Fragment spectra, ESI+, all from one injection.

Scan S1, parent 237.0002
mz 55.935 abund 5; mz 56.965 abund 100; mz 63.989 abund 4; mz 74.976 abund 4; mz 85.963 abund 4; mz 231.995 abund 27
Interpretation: Likely inorganic or metal-containing ion. Eluted at 423 s.

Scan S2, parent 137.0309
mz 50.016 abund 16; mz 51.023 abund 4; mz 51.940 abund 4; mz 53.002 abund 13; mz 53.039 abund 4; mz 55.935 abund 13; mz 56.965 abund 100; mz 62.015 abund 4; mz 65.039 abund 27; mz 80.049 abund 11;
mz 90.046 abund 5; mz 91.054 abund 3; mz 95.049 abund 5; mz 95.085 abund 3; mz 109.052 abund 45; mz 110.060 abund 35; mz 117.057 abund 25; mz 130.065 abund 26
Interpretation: Small ions: 65.039 C5H5+. Eluted at 431 s.

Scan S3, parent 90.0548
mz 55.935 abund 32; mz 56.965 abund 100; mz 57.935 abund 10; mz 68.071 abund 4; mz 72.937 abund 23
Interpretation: Best ion formula, uncertain: C3H8NO2+. Much of the strong signal is not assigned to this ion. Eluted at 424 s.

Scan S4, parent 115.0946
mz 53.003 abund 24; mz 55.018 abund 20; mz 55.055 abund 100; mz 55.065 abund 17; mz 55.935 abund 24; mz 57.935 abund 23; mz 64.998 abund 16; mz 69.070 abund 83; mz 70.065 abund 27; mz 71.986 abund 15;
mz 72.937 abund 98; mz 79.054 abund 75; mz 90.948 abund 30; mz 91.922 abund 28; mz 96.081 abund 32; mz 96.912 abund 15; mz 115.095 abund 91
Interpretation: Tentatively Caprolactam, OC1=NCCCCC1 (C6H11NO, [M+H]+). The selected precursor is its M+1 isotope peak. Eluted at 428 s.

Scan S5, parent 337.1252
mz 123.042 abund 22 <C5H8NaO2+>; mz 125.021 abund 62 <C4H6NaO3+>; mz 126.024 abund 10; mz 223.094 abund 100 <C10H16NaO4+ (C5H6O3 lost)>; mz 237.110 abund 13 <C11H18NaO4+ (C4H4O3 lost)>; mz 312.373 abund 10; mz 337.125 abund 89 <C15H22NaO7+ precursor>
Interpretation: Best ion formula, uncertain: C15H22NaO7+. Eluted at 430 s.

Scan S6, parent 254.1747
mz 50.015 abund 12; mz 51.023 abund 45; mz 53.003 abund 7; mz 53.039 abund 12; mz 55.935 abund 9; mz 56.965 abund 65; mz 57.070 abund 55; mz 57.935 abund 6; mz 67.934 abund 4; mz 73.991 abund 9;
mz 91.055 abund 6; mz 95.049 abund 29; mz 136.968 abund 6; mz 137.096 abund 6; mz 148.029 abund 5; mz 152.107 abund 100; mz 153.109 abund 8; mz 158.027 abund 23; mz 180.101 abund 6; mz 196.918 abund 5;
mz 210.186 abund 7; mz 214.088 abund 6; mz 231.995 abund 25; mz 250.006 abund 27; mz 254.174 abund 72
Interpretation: Small ions: 152.107 C9H14NO+, 95.049 C6H7O+, 91.055 C7H7+, 57.070 C4H9+, 53.039 C4H5+, 51.023 C4H3+. Eluted at 421 s.

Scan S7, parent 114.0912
mz 51.894 abund 2; mz 52.960 abund 2; mz 53.003 abund 3 <C3HO+ (C3H11N lost)>; mz 55.018 abund 2 <C3H3O+ (C3H9N lost)>; mz 55.055 abund 12 <C4H7+ (C2H5NO lost)>; mz 55.935 abund 12; mz 69.070 abund 11 <C5H9+ (CH3NO lost)>; mz 72.937 abund 19; mz 79.054 abund 8 <C6H7+ (H2O + NH3 lost)>; mz 90.948 abund 4;
mz 96.080 abund 4 <C6H10N+ (H2O lost)>; mz 97.065 abund 2 <C6H9O+ (NH3 lost)>; mz 114.091 abund 100 <C6H12NO+ precursor>
Interpretation: The ion is C6H12NO+. Eluted at 421 s.

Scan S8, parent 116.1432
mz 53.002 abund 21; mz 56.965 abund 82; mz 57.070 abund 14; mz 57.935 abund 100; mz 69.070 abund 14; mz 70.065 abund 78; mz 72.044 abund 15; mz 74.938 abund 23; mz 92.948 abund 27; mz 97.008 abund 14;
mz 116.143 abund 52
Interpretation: Best ion formula, uncertain: C7H18N+. A better scan would help confirm this. Much of the strong signal is not assigned to this ion. Eluted at 430 s.

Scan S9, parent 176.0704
mz 50.015 abund 20 <C4H2+•>; mz 51.023 abund 24 <C4H3+ (C6H7NO2 lost)>; mz 56.965 abund 9; mz 57.070 abund 4; mz 62.015 abund 3; mz 63.023 abund 7 <C5H3+ (C5H7NO2 lost)>; mz 95.049 abund 4 <C6H7O+ (C4H3NO lost)>; mz 103.054 abund 16 <C8H7+ (C2H3NO2 lost)>; mz 130.065 abund 100 <C9H8N+ (CH2O2 lost)>; mz 131.069 abund 9;
mz 176.071 abund 6 <C10H10NO2+ precursor>
Interpretation: Tentatively Indole-3-acetic acid, O=C(O)Cc1c[nH]c2ccccc12 (C10H9NO2, [M+H]+). Eluted at 429 s.
Structure candidates for C10H9NO2 [M+H]+, most likely first: Indole-3-acetic acid, O=C(O)Cc1c[nH]c2ccccc12: 62%; not listed: 38%

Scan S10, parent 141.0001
mz 50.016 abund 64 <C4H2+•>; mz 51.023 abund 95 <C4H3+ (C2H2O2S lost)>; mz 53.003 abund 11 <C3HO+ (C3H4OS lost)>; mz 53.039 abund 64 <C4H5+ (C2O2S lost)>; mz 55.018 abund 3; mz 55.935 abund 28; mz 56.942 abund 12; mz 57.935 abund 7; mz 59.931 abund 5; mz 65.002 abund 6 <C4HO+ (C2H4OS lost)>;
mz 67.935 abund 4; mz 72.937 abund 28; mz 77.039 abund 18 <C6H5+ (O2S lost)>; mz 90.947 abund 5; mz 91.924 abund 4; mz 95.049 abund 100; mz 96.052 abund 5; mz 105.045 abund 21; mz 113.964 abund 7; mz 131.974 abund 3
Interpretation: The ion is C6H5O2S+. May be an in-source fragment. Eluted at 425 s.

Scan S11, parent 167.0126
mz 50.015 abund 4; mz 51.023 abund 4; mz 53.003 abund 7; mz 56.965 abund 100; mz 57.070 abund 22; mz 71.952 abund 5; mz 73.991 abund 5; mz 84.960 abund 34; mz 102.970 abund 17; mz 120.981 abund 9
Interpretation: Likely inorganic or metal-containing ion. Eluted at 427 s.

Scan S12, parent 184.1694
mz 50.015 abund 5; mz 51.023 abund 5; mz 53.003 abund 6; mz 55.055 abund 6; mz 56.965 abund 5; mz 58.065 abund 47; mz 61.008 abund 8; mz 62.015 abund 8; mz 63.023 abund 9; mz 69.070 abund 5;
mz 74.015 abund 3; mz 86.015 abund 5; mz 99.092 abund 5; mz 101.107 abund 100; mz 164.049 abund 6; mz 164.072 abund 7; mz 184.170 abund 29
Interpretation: The ion is C11H22NO+. A better scan would help confirm this. Much of the strong signal is not assigned to this ion. Eluted at 432 s.

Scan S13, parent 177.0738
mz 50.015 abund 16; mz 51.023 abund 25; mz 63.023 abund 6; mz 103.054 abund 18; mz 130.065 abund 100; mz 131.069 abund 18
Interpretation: [M+H]+ of C10H9NO2, probably Indole-3-acetic acid, O=C(O)Cc1c[nH]c2ccccc12. The selected precursor is its M+1 isotope peak. Eluted at 431 s.

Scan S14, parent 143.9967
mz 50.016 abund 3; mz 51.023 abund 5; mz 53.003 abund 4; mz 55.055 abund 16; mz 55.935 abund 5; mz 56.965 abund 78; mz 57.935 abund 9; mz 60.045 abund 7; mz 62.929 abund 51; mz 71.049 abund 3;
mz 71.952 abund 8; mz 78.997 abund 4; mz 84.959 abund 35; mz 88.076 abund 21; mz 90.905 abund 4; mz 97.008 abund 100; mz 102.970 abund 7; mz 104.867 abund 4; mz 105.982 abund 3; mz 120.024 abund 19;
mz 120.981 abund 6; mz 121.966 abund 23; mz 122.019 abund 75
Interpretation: Likely inorganic or metal-containing ion. A better scan would help confirm this. Eluted at 430 s.

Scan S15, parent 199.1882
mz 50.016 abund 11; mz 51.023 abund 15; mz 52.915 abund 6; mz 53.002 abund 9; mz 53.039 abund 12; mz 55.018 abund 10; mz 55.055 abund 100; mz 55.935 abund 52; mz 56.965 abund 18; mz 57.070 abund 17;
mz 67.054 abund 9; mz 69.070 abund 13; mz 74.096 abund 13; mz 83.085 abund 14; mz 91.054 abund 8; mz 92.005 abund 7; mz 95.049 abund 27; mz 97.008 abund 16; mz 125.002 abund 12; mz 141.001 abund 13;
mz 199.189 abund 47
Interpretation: Small ions: 74.096 C4H12N+. Eluted at 422 s.

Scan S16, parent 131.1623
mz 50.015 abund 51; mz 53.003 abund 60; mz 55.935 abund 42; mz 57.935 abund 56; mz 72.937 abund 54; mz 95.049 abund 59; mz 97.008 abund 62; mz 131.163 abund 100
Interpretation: Best ion formula, uncertain: C8H20N+. The selected precursor is its M+1 isotope peak. Eluted at 430 s.

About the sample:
Organism or sample type: Homo sapiens
Instrument: Q Exactive
This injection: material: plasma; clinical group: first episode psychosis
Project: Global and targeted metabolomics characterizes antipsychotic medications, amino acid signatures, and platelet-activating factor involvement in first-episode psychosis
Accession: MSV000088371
